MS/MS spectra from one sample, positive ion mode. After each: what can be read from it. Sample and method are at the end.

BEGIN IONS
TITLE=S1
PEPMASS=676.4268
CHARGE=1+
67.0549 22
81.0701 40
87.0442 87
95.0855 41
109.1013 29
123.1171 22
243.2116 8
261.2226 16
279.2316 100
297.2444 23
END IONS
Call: Best ion formula, uncertain: C34H62NO12+. Confidence 0.58. Elutes at 382 s.
Peak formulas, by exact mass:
  297.2444 C21H31N+•
  279.2316 C18H31O2+
  243.2116 C18H27+
  123.1171 C9H15+
  109.1013 C8H13+
  95.0855 C7H11+
  87.0442 C4H7O2+
  81.0701 C6H9+
  67.0549 C5H7+

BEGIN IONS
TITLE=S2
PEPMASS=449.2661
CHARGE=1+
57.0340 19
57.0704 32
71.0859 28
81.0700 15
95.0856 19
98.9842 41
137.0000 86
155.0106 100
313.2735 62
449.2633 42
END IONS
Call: Best ion formula, uncertain: C22H42O7P+. This ion alone may not settle the call. Confidence 0.76. Elutes at 384 s.
Peak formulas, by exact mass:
  449.2633 C22H42O7P+ precursor
  313.2735 C19H37O3+
  155.0106 C3H8O5P+
  137.0000 C3H6O4P+
  98.9842 H4O4P+
  95.0856 C7H11+
  81.0700 C6H9+
  71.0859 C5H11+
  57.0704 C4H9+
  57.0340 C3H5O+

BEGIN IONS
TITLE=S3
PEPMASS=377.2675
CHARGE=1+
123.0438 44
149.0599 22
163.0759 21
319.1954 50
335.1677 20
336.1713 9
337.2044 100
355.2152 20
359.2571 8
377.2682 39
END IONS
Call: Fragments with one fitting formula: 123.0438 C7H7O2+. No formula scored well. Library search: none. Elutes at 401 s.

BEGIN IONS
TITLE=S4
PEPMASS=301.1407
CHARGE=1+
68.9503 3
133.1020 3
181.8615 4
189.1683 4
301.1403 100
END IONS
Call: Best ion formula, uncertain: C16H22NaO4+. A better scan would help confirm this. Elutes at 405 s.

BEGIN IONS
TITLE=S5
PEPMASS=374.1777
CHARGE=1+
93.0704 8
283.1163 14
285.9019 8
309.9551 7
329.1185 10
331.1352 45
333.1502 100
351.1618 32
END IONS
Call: Likely metal adduct ion. Confidence 0.58. Elutes at 381 s.

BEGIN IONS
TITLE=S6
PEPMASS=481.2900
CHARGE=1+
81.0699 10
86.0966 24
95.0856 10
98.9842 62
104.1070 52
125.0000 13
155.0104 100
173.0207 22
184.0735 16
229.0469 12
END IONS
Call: Fragments with one fitting formula: 104.1070 C5H14NO+, 95.0856 C7H11+, 86.0966 C5H12N+, 81.0699 C6H9+. No formula scored well. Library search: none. Elutes at 387 s.

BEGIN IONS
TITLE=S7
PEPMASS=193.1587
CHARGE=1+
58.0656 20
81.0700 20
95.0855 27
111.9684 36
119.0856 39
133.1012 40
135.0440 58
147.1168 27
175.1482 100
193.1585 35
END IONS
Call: Ion C13H21O+, likely [M+H]+ of C13H20O; structure open. Confidence 0.79. Elutes at 369 s.
Peak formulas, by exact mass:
  193.1585 C13H21O+ precursor
  175.1482 C13H19+ (H2O lost)
  147.1168 C11H15+ (C2H6O lost)
  133.1012 C10H13+ (C3H8O lost)
  119.0856 C9H11+ (C4H10O lost)
  95.0855 C7H11+ (C6H10O lost)
  81.0700 C6H9+

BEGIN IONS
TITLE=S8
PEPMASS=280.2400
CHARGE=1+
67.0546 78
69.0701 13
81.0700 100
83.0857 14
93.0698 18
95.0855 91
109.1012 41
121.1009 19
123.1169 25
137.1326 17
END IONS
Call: Fragments with one fitting formula: 137.1326 C10H17+, 123.1169 C9H15+, 121.1009 C9H13+, 109.1012 C8H13+, 95.0855 C7H11+, 93.0698 C7H9+, 83.0857 C6H11+, 81.0700 C6H9+, 69.0701 C5H9+, 67.0546 C5H7+. No formula scored well. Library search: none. Elutes at 363 s.

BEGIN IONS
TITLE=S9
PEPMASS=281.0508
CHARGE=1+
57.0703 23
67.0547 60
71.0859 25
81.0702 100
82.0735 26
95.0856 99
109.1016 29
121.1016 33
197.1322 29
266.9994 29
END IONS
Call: Likely siloxane background ion. A better scan would help confirm this. Confidence 0.93. Elutes at 354 s.

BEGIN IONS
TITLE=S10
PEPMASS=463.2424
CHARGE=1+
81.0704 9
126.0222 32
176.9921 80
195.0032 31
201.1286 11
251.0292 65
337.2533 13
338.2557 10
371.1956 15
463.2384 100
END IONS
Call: Fragments with one fitting formula: 81.0704 C6H9+. No formula scored well. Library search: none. Elutes at 355 s.

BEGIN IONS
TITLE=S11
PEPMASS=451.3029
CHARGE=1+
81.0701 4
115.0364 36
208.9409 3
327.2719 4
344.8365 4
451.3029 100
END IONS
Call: Ion C24H44NaO6+, likely [M+Na]+ of C24H44O6; structure open. Confidence 0.71. Elutes at 373 s.
Structure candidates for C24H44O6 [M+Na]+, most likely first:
  0.30 Sorbitan monooleate, CCCCCCCCC=CCCCCCCCC(=O)OCC(O)C1OCC(O)C1O
  0.05 Stearolac, CCCCCCCCCCCCCCCCCC(=O)OC(C)C(=O)OC(C)C(=O)O
  0.65 other
Peak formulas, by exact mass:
  451.3029 C24H44NaO6+ precursor
  115.0364 C3H8NaO3+
  81.0701 C6H9+

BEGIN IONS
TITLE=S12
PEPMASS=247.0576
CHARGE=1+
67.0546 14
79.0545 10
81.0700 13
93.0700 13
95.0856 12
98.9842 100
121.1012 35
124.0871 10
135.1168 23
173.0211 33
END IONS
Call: Ion C6H16O8P+, likely [M+H]+ of C6H15O8P; structure open. Confidence 0.82. Elutes at 383 s.
Structure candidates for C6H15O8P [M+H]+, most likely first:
  0.49 glycero-3-phospho-(1'-glycerol), O=P(O)(OCC(O)CO)OCC(O)CO
  0.15 bis(1,3-dihydroxypropan-2-yl) hydrogen phosphate, O=P(O)(OC(CO)CO)OC(CO)CO
  0.36 other
Peak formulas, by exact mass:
  173.0211 C3H10O6P+ (C3H6O2 lost)
  98.9842 H4O4P+
  81.0700 C6H9+
  79.0545 C6H7+
  67.0546 C5H7+

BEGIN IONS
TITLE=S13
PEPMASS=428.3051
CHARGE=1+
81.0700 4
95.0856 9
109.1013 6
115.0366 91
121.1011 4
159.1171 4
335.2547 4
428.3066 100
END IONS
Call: Fragments with one fitting formula: 109.1013 C8H13+, 95.0856 C7H11+. No formula scored well. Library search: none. Elutes at 380 s.

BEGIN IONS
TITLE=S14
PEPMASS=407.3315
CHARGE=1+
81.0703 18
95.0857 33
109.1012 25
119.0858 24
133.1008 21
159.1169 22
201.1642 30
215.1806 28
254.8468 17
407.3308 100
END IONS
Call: Best ion formula, uncertain: C29H43O+. Confidence 0.86. Elutes at 408 s.
Peak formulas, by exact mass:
  407.3308 C29H43O+ precursor
  201.1642 C15H21+
  159.1169 C12H15+
  133.1008 C10H13+
  119.0858 C9H11+
  109.1012 C8H13+
  95.0857 C7H11+
  81.0703 C6H9+

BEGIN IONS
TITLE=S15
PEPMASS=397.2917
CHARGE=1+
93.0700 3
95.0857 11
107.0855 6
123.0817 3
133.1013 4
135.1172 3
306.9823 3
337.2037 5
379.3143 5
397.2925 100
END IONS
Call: Fragments with one fitting formula: 135.1172 C10H15+, 133.1013 C10H13+, 107.0855 C8H11+, 95.0857 C7H11+, 93.0700 C7H9+. No formula scored well. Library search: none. Elutes at 388 s.

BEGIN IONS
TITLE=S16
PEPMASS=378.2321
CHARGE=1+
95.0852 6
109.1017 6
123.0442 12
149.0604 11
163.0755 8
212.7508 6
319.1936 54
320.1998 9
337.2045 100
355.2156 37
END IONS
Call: Fragments with one fitting formula: 123.0442 C7H7O2+, 109.1017 C8H13+, 95.0852 C7H11+. No formula scored well. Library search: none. Elutes at 396 s.

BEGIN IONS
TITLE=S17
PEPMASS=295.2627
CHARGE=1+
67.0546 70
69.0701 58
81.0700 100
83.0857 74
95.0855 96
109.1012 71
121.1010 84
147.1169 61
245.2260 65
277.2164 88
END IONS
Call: Tentatively the lipid FA 18:1;O methyl ester (C19H36O3, [M+H-H2O]+). Confidence 0.66. Elutes at 373 s.
Peak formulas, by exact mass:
  245.2260 C18H29+ (CH6O2 lost)
  147.1169 C11H15+
  121.1010 C9H13+
  109.1012 C8H13+
  95.0855 C7H11+
  83.0857 C6H11+
  81.0700 C6H9+
  69.0701 C5H9+
  67.0546 C5H7+

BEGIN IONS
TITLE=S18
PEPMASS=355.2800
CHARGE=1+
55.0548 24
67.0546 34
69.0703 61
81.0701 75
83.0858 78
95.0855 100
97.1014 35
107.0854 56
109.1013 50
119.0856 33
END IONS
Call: Fragments with one fitting formula: 119.0856 C9H11+, 109.1013 C8H13+, 107.0854 C8H11+, 97.1014 C7H13+, 95.0855 C7H11+, 83.0858 C6H11+, 81.0701 C6H9+, 69.0703 C5H9+, 67.0546 C5H7+, 55.0548 C4H7+. No formula scored well. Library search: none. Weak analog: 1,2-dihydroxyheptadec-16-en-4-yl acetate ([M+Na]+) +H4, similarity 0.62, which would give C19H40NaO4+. Elutes at 360 s.

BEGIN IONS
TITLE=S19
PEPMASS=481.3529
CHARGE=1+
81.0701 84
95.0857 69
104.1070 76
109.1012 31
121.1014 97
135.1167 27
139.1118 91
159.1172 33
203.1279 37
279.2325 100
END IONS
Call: Best ion formula, uncertain: C28H49O6+. Confidence 0.53. Elutes at 360 s.
Peak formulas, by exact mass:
  279.2325 C18H31O2+
  203.1279 C10H19O4+
  159.1172 C12H15+
  139.1118 C9H15O+
  135.1167 C10H15+
  121.1014 C9H13+
  109.1012 C8H13+
  95.0857 C7H11+
  81.0701 C6H9+

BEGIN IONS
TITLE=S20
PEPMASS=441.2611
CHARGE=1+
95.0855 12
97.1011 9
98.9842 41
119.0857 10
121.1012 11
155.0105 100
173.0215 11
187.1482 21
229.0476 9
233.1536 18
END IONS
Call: Tentatively the lipid LPG O-14:1 (C20H41O8P, [M+H]+). Confidence 0.59. Elutes at 351 s.
Peak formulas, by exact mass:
  233.1536 C15H21O2+
  229.0476 C6H14O7P+
  187.1482 C14H19+
  173.0215 C3H10O6P+
  155.0105 C3H8O5P+
  121.1012 C9H13+
  119.0857 C9H11+
  98.9842 H4O4P+
  97.1011 C7H13+
  95.0855 C7H11+

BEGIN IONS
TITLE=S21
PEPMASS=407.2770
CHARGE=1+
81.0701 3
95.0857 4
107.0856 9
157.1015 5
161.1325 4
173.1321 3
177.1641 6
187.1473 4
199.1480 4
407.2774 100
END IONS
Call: Best ion formula, uncertain: C22H40NaO5+. This ion alone may not settle the call. Confidence 0.60. Elutes at 406 s.
Peak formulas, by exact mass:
  407.2774 C22H40NaO5+ precursor
  199.1480 C15H19+
  187.1473 C14H19+
  177.1641 C13H21+
  173.1321 C13H17+
  161.1325 C12H17+
  157.1015 C12H13+
  107.0856 C8H11+
  95.0857 C7H11+
  81.0701 C6H9+

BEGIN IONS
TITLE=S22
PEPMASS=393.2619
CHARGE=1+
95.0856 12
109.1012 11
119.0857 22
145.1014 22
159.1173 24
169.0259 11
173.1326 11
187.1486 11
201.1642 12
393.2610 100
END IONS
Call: Best ion formula, uncertain: C21H38NaO5+. This ion alone may not settle the call. Confidence 0.61. Elutes at 386 s.
Peak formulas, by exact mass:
  393.2610 C21H38NaO5+ precursor
  201.1642 C15H21+
  187.1486 C14H19+
  173.1326 C13H17+
  159.1173 C12H15+
  145.1014 C11H13+
  119.0857 C9H11+
  109.1012 C8H13+
  95.0856 C7H11+

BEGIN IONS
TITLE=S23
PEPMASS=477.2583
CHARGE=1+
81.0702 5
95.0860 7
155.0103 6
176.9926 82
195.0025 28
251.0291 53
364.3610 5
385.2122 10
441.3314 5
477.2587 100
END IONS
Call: Tentatively the lipid LPG O-15:1 (C21H43O8P, [M+Na]+). Confidence 0.58. Elutes at 375 s.
Peak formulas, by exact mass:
  477.2587 C21H43NaO8P+ precursor
  385.2122 C18H35NaO5P+ (C3H8O3 lost)
  251.0291 C6H13NaO7P+
  195.0025 C3H9NaO6P+
  176.9926 C3H7NaO5P+
  95.0860 C7H11+
  81.0702 C6H9+

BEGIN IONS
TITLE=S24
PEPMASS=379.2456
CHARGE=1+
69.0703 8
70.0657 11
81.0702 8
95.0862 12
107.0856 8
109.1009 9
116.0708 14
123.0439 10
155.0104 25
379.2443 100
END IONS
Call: Fragments with one fitting formula: 123.0439 C7H7O2+, 116.0708 C5H10NO2+, 109.1009 C8H13+, 107.0856 C8H11+, 95.0862 C7H11+, 81.0702 C6H9+, 70.0657 C4H8N+, 69.0703 C5H9+. No formula scored well. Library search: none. Elutes at 383 s.

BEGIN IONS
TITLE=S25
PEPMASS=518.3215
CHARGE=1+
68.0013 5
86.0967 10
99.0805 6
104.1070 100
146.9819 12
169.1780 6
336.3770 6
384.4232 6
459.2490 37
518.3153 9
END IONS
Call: Probably LPC 16:0, C24H50NO7P, as [M+Na]+. Confidence 0.71. Elutes at 377 s.
Peak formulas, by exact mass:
  459.2490 C21H41NaO7P+ (C3H9N lost)
  146.9819 C2H5NaO4P+
  104.1070 C5H14NO+
  99.0805 C6H11O+
  86.0967 C5H12N+

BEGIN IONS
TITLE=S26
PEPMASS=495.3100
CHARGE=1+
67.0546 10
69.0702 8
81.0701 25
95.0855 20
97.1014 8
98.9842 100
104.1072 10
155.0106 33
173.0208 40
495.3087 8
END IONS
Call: Ion C24H48O8P+, likely [M+H]+ of C24H47O8P; structure open. Confidence 0.96. Elutes at 379 s.
Peak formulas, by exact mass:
  495.3087 C24H48O8P+ precursor
  173.0208 C3H10O6P+
  155.0106 C3H8O5P+
  98.9842 H4O4P+
  97.1014 C7H13+
  95.0855 C7H11+
  81.0701 C6H9+
  69.0702 C5H9+
  67.0546 C5H7+

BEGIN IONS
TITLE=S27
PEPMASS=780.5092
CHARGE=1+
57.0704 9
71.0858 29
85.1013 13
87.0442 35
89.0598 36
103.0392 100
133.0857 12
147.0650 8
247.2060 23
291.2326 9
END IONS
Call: [M+NH4]+ of C39H70O14; a weak lead is CCCCCCCCCc1ccc(OCCOCCOCCOCCOCCOCCOCCOCCOCCOCCOCCOCC(=O)O)cc1 or something close to it. Confidence 0.53. Elutes at 411 s.
Structure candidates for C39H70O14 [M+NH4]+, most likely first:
  0.43 CCCCCCCCCc1ccc(OCCOCCOCCOCCOCCOCCOCCOCCOCCOCCOCCOCC(=O)O)cc1
  0.06 CCC(C)CCC(CC)c1ccc(OCCOCCOCCOCCOCCOCCOCCOCCOCCOCCOCCOCC(=O)O)cc1
  0.51 other
Peak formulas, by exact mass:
  291.2326 C19H31O2+
  247.2060 C17H27O+
  147.0650 C6H11O4+
  133.0857 C6H13O3+
  103.0392 C4H7O3+
  89.0598 C4H9O2+
  87.0442 C4H7O2+
  85.1013 C6H13+
  71.0858 C5H11+
  57.0704 C4H9+

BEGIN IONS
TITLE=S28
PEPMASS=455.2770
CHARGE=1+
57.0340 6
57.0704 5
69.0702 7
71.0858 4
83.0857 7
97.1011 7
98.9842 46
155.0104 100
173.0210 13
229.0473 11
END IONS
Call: Tentatively the lipid LPG O-15:1 (C21H43O8P, [M+H]+). Confidence 0.51. Elutes at 371 s.
Peak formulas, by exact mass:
  229.0473 C6H14O7P+
  173.0210 C3H10O6P+
  155.0104 C3H8O5P+
  98.9842 H4O4P+
  97.1011 C7H13+
  83.0857 C6H11+
  71.0858 C5H11+
  69.0702 C5H9+
  57.0704 C4H9+
  57.0340 C3H5O+

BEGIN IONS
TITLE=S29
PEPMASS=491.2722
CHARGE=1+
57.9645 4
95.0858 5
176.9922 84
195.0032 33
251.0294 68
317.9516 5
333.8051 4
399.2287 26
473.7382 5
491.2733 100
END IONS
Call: Tentatively the lipid LPG O-16:1 (C22H45O8P, [M+Na]+). Confidence 0.69. Elutes at 396 s.
Peak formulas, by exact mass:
  491.2733 C22H45NaO8P+ precursor
  399.2287 C21H36O5P+ (CH9NaO3 lost)
  251.0294 C6H13NaO7P+
  195.0032 C3H9NaO6P+
  176.9922 C3H7NaO5P+
  95.0858 C7H11+

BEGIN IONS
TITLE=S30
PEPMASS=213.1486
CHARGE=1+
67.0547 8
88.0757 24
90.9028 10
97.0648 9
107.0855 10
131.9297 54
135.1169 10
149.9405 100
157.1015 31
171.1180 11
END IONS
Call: Likely inorganic or metal-containing ion. Confidence 0.80. Elutes at 366 s.

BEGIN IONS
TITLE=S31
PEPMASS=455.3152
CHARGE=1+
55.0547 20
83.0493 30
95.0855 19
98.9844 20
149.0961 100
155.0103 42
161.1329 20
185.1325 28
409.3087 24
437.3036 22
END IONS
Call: Best ion formula, uncertain: C29H43O4+. Confidence 0.86. Elutes at 388 s.
Structure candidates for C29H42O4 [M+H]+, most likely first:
  0.11 CC1(C)CCC2(C(=O)O)CCC3C(=CC(=O)C4C3(C)CCC3C(C)(C)C(=O)CCC34C)C2C1
  0.04 CC1C(=O)CCC2(C)C3=CC(=O)C4C5CC(C)(C)CCC5(C(=O)O)CCC4(C)C3(C)CCC12
  0.85 other
Peak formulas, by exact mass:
  437.3036 C29H41O3+ (H2O lost)
  409.3087 C28H41O2+ (CH2O2 lost)
  185.1325 C14H17+
  161.1329 C12H17+
  149.0961 C10H13O+
  95.0855 C7H11+
  83.0493 C5H7O+
  55.0547 C4H7+

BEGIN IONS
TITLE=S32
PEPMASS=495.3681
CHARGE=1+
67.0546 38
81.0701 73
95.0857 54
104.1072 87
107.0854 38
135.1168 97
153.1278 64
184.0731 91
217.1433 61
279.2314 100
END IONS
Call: Fragments with one fitting formula: 153.1278 C10H17O+, 135.1168 C10H15+, 107.0854 C8H11+, 104.1072 C5H14NO+, 95.0857 C7H11+, 81.0701 C6H9+, 67.0546 C5H7+. No formula scored well. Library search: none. Elutes at 375 s.

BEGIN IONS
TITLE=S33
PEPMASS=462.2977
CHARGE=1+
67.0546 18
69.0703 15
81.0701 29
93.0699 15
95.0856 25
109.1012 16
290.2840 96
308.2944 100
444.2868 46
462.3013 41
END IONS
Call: Probably LPE O-18:3, C23H44NO6P, as [M+H]+. Confidence 0.85. Elutes at 370 s.
Peak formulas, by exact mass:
  462.3013 C23H45NO6P+ precursor
  444.2868 C23H43NO5P+ (H2O lost)
  308.2944 C20H38NO+
  290.2840 C20H36N+
  109.1012 C8H13+
  95.0856 C7H11+
  93.0699 C7H9+
  81.0701 C6H9+
  69.0703 C5H9+
  67.0546 C5H7+

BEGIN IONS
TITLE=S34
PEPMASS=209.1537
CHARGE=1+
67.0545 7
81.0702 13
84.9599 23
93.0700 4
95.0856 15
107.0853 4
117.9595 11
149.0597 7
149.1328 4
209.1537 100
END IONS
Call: Ion formula C13H21O2+; adduct and structure open. Confidence 0.99. Elutes at 374 s.
Peak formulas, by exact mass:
  209.1537 C13H21O2+ precursor
  149.1328 C11H17+ (C2H4O2 lost)
  107.0853 C8H11+
  95.0856 C7H11+
  93.0700 C7H9+
  81.0702 C6H9+
  67.0545 C5H7+

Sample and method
Source: Mus musculus
Instrument: Q Exactive
Preparation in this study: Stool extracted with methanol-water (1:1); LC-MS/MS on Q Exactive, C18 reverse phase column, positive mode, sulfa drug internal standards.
Material: stool
Treatment: BBS (control)
Strain: C57BL/6N
Sleep: ad libitum
Extract: methanol-water (1:1)
Latitude and longitude as deposited: 42.06 N, 87.67 W
Time: surgery
Method: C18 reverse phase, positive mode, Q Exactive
Study: ONR Primary - Stool
Keywords: sleep, GNPS, ONR, Stool, Metabolomics
